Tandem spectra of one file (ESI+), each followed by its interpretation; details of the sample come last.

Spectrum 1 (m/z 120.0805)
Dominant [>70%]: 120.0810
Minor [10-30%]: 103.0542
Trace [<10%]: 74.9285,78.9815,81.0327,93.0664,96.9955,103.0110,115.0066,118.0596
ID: Best ion formula, uncertain: C8H10N+. Elutes at 0.6 min.

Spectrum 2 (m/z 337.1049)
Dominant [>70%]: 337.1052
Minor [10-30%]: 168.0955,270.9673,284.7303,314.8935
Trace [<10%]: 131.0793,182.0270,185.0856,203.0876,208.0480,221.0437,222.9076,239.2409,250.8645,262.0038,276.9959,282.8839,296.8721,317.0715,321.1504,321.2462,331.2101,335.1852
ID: Best ion formula, uncertain: C18H18NaO5+. Another ion of the same compound would help confirm this. Elutes at 0.6 min.

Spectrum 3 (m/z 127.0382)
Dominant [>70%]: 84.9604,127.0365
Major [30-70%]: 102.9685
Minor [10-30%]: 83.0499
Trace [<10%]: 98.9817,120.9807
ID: Likely inorganic or metal-containing ion. Confidence 0.80. Elutes at 0.7 min.

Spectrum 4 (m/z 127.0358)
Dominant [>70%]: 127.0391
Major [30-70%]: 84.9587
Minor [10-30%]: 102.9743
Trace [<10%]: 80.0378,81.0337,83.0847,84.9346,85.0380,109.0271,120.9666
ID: Likely inorganic or metal-containing ion. This scan alone may not settle the call. Confidence 0.51. Elutes at 0.8 min.

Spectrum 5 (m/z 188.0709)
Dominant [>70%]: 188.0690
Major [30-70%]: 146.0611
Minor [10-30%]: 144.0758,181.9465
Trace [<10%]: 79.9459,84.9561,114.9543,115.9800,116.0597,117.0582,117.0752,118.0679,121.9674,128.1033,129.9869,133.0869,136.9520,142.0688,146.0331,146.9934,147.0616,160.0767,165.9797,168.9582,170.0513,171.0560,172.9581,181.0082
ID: Composition C11H10NO2+; not identified further. Elutes at 0.9 min.

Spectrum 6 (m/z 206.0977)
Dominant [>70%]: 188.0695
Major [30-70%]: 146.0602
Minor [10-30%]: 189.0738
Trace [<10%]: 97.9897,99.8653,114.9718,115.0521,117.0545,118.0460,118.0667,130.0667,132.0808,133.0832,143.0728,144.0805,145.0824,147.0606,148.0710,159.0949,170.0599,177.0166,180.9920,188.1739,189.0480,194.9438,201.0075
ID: Best ion formula, uncertain: C15H12N+. May be an in-source fragment. Some main peaks are unassigned, so the spectrum may be mixed. Elutes at 0.9 min.

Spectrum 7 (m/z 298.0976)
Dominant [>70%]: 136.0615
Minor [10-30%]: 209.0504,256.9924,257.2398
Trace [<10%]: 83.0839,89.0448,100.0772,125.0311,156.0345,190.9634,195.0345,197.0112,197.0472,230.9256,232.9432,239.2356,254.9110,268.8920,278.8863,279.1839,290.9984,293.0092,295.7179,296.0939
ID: [M+H]+ of C11H15N5O3S; best candidate, uncertain: 5'-methylthioadenosine, CSCC1OC(n2cnc3c(N)ncnc32)C(O)C1O. This scan alone may not settle the call. Confidence 0.54. Elutes at 1.1 min.
Peak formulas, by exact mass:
- m/z 197.0112 C6H5N4O2S+
- m/z 195.0345 C7H7N4OS+
- m/z 136.0615 C5H6N5+
- m/z 100.0772 C5H10NO+
- m/z 83.0839 C6H11+
Structure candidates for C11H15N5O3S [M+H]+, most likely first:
- 0.54 5'-methylthioadenosine, CSCC1OC(n2cnc3c(N)ncnc32)C(O)C1O
- 0.10 CSC1C(O)C(CO)OC1n1cnc2c(N)ncnc21
- 0.04 CC1(n2cnc3c(N)ncnc32)OC(CO)C(O)C1S
- 0.32 none of these

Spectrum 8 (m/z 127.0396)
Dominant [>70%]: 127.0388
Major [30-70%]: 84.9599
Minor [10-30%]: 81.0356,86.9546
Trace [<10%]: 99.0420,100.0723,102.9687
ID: Best ion formula, uncertain: C6H7O3+. This scan alone may not settle the call. Elutes at 1.3 min.

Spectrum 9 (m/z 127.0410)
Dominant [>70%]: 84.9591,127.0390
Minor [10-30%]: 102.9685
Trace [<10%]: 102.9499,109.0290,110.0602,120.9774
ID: Likely inorganic or metal-containing ion. This scan alone may not settle the call. Confidence 0.73. Elutes at 1.4 min.

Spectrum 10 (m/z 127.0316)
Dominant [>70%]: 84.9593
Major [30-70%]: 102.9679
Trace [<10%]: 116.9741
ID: Reads as calcium adduct ion (CaC4H9NO+). Confidence 0.50. Elutes at 1.5 min.

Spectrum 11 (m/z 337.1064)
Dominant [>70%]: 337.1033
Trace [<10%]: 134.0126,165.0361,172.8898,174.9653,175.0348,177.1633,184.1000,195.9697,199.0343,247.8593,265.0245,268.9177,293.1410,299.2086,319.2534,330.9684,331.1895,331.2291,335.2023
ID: Composition C18H18NaO5+; not identified further. Another ion of the same compound would help confirm this. Elutes at 1.5 min.

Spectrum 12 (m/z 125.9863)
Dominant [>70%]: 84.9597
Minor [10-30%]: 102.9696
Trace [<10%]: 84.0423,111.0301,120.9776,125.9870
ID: Reads as calcium adduct ion (CaC3H4NO2+). Confidence 0.89. Elutes at 2.0 min.

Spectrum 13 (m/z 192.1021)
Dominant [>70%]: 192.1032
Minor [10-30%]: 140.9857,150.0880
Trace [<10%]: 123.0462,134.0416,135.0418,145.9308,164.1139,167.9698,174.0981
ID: Composition C11H14NO2+; not identified further. This scan alone may not settle the call. Elutes at 2.0 min.

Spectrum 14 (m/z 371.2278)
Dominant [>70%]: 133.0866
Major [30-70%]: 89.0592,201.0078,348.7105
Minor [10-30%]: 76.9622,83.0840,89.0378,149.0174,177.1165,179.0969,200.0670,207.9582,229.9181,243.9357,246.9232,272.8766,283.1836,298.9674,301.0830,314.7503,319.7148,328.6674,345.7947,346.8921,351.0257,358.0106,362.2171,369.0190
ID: Composition C16H35O9+; not identified further. This scan alone may not settle the call. Some main peaks are unassigned, so the spectrum may be mixed. Elutes at 2.3 min.

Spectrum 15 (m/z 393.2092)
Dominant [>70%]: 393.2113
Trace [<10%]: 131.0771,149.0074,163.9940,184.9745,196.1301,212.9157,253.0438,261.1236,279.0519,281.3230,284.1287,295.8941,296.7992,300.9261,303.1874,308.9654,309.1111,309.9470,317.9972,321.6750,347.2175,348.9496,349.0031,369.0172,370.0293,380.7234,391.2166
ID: Composition C16H34NaO9+; not identified further. Another ion of the same compound would help confirm this. Elutes at 2.3 min.

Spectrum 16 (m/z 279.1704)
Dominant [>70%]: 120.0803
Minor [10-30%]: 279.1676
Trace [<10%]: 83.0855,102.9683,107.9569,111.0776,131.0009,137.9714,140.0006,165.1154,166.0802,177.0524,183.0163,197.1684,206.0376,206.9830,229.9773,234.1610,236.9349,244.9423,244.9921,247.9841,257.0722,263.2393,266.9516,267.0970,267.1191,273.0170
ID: Ion C15H23N2O3+, likely [M+H]+ of C15H22N2O3; structure open. Class: Carboxylic acids and derivatives. This scan alone may not settle the call. Confidence 0.86. Elutes at 2.5 min.
Peak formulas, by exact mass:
- m/z 279.1676 C15H23N2O3+ (precursor)
- m/z 120.0803 C8H10N+
- m/z 83.0855 C6H11+

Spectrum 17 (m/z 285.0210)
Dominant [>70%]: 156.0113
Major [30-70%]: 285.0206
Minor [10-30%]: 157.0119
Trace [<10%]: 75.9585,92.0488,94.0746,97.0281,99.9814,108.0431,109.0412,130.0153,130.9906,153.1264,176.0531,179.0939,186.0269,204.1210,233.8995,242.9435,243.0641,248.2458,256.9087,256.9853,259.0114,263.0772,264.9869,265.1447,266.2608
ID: [M+H]+ of C10H9ClN4O2S, probably Sulfachloropyridazine, Nc1ccc(S(=O)(=O)Nc2ccc(Cl)nn2)cc1. Class: Benzene and substituted derivatives. Confidence 0.73. Elutes at 2.5 min.
Peak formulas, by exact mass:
- m/z 285.0206 C10H10ClN4O2S+ (precursor)
- m/z 156.0113 C6H6NO2S+ (piece *S(=O)(=O)c1ccc(N)cc1)
- m/z 130.0153 C4H5ClN3+ (piece *Nc1ccc(Cl)nn1)
- m/z 92.0488 C6H6N+ (piece *c1ccc(N)cc1)
Structure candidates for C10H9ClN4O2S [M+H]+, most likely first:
- 0.73 Sulfachloropyridazine, Nc1ccc(S(=O)(=O)Nc2ccc(Cl)nn2)cc1
- 0.09 Sulfaclozine, Nc1ccc(S(=O)(=O)Nc2cncc(Cl)n2)cc1
- 0.18 none of these

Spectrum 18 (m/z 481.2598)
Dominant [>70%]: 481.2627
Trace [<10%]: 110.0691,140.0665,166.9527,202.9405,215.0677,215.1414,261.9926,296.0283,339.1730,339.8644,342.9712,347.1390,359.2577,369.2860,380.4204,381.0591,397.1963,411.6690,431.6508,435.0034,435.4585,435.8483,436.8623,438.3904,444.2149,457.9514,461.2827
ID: Best ion formula, uncertain: C20H42NaO11+. Another ion of the same compound would help confirm this. Elutes at 2.5 min.

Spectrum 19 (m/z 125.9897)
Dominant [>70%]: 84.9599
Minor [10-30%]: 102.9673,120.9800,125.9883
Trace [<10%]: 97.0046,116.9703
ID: Likely inorganic or metal-containing ion. This scan alone may not settle the call. Confidence 0.65. Elutes at 2.8 min.

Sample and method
Organism: Homo sapiens
Instrument: impact
Sample metadata: method: C18 reverse phase, ESI positive, Maxis Impact HD; material: feces; extract: ethanol-water (9:1); time: day 0; clinical group: healthy
Data set: Malawi Legume Study
Keywords: Stool, metabolomics
